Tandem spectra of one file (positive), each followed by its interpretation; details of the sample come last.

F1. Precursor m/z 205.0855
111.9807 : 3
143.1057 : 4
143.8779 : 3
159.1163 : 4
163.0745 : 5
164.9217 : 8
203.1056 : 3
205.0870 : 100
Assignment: Ion formula probably C12H13O3+. This scan alone may not settle the call. It comes off at 3.7 min.

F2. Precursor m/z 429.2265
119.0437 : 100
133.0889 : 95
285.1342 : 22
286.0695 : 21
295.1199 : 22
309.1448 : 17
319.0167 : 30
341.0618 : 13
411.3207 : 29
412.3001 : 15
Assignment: The ion is C25H33O6+. This scan alone may not settle the call. Much of the strong signal is not assigned to this ion. It comes off at 4.8 min.

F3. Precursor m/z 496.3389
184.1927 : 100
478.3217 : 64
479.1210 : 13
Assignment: Ion formula probably C24H51NO7P+. This scan alone may not settle the call. Much of the strong signal is not assigned to this ion. It comes off at 7.1 min.

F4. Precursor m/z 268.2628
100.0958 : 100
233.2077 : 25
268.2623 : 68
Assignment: The ion is C17H34NO+. This scan alone may not settle the call. Much of the strong signal is not assigned to this ion. It comes off at 8.7 min.

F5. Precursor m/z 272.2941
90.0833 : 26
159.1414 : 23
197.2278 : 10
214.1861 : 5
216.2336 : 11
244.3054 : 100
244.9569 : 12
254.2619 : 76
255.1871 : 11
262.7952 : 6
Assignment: The ion is C17H38NO+. Possibly formed in the source. Much of the strong signal is not assigned to this ion. It comes off at 8.9 min.

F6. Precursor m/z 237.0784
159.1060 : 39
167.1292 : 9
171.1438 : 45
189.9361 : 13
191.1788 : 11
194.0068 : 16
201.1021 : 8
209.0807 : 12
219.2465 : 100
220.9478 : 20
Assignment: No confident formula. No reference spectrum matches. It comes off at 16.5 min.

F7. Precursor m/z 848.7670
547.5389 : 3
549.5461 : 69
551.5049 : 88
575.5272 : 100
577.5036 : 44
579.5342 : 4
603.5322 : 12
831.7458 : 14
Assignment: Ion formula probably C53H102NO6+. Confidence 0.82. It comes off at 27.8 min.
Peaks: m/z 831.7458 C53H99O6+ (NH3 lost) | m/z 603.5322 C39H71O4+ | m/z 579.5342 C37H71O4+ | m/z 577.5036 C36H67NO4+• | m/z 575.5272 C37H69NO3+• | m/z 551.5049 C35H67O4+

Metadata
Species: Homo sapiens
Extract: modified Folch chloroform/methanol
Method: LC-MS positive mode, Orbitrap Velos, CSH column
Material: plasma
Title: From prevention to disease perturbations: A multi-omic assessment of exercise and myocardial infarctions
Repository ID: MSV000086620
